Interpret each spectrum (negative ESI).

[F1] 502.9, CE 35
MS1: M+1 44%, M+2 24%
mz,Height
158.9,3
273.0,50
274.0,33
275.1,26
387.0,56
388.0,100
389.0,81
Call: Reads as inorganic or metal-containing ion. A better scan would help confirm this. Estimated probability 0.78. Retention time: 570 s.

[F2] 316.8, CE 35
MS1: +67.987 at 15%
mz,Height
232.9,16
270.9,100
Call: Reads as inorganic or metal-containing ion. A better scan would help confirm this. Estimated probability 0.78. Retention time: 640 s.

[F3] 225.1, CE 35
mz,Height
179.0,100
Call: Composition C7H13O8-; not identified further. A better scan would help confirm this. Retention time: 691 s.

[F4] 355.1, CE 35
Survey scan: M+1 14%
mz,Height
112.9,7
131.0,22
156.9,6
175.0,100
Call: Composition C12H19O12-; not identified further. A better scan would help confirm this. Retention time: 699 s.

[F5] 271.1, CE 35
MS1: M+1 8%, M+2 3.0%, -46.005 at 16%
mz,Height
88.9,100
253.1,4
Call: Tentative composition C8H15O10-. Another ion of the same compound would help confirm this. Retention time: 733 s.

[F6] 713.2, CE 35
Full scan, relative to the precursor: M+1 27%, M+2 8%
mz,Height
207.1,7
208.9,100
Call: Tentative composition C25H45O23-. Another ion of the same compound would help confirm this. Retention time: 804 s.

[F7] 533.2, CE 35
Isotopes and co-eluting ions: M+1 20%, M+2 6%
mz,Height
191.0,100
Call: Tentative composition C19H33O17-. A better scan would help confirm this. Retention time: 806 s.

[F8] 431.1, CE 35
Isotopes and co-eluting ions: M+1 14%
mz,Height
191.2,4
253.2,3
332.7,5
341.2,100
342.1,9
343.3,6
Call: Tentative composition C14H23O15-. Another ion of the same compound would help confirm this. Retention time: 819 s.

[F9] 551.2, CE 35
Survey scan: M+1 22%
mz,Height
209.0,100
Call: Tentative composition C19H35O18-. Another ion of the same compound would help confirm this. Retention time: 823 s.

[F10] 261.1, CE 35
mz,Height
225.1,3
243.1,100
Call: Composition C9H13N2O7-; not identified further. A better scan would help confirm this. Retention time: 834 s.

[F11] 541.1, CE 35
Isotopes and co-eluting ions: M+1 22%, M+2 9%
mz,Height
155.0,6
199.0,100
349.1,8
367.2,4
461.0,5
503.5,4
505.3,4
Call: Tentative composition C27H20F3N2O5S-. A better scan would help confirm this. Estimated probability 0.69. Retention time: 927 s.
Structure candidates for C27H21F3N2O5S [M-H]-, most likely first: 0.32 elismetrep, O=C(O)c1ccc(S(=O)(=O)N(Cc2ccc(OC(F)(F)F)cc2)c2ncc3ccccc3c2C2CC2)cc1 | 0.68 not listed

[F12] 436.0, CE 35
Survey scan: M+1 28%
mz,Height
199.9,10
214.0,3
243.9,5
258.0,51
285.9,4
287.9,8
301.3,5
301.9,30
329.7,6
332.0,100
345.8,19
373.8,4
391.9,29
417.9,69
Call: Reads as inorganic or metal-containing ion. A better scan would help confirm this. Estimated probability 0.78. Retention time: 936 s.

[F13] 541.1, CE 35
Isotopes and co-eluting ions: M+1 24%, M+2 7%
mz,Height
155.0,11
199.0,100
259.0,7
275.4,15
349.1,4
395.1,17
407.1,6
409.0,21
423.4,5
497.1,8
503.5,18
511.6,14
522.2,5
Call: Tentative composition C27H20F3N2O5S-. A better scan would help confirm this. Estimated probability 0.69. Retention time: 957 s.
Structure candidates for C27H21F3N2O5S [M-H]-, most likely first: 0.31 elismetrep, O=C(O)c1ccc(S(=O)(=O)N(Cc2ccc(OC(F)(F)F)cc2)c2ncc3ccccc3c2C2CC2)cc1 | 0.69 not listed

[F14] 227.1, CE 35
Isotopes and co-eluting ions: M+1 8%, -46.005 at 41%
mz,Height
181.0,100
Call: Tentative composition C7H15O8-. Another ion of the same compound would help confirm this. Retention time: 975 s.

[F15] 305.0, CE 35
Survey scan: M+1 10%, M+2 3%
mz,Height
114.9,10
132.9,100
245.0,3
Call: Reads as inorganic or metal-containing ion. A better scan would help confirm this. Estimated probability 0.78. Retention time: 989 s.

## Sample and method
Listed for the study as a whole: Petroselinum crispum, blank sample
MS platform: LTQ-FT (Thermo Fisher Scientific)
Sample: cultivar: Paramount; organism: Petroselinum crispum; treatment: cultivation shelf grown; tissue: root
Study: LC-MS analysis of parsley
